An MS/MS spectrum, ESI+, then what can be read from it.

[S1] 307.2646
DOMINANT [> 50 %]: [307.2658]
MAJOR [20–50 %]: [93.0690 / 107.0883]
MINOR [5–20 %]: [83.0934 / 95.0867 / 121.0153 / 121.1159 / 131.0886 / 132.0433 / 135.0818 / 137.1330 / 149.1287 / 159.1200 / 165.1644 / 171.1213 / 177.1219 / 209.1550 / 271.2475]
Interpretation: The ion is C20H35O2+. RT = 7.7 min

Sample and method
Species: Homo sapiens
MS platform: maXis
Preparation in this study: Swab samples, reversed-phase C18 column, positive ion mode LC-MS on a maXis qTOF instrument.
Method: C18 column, positive mode, maXis
Material: swab, nose
Data set: Surferbiome Morocco
Accession: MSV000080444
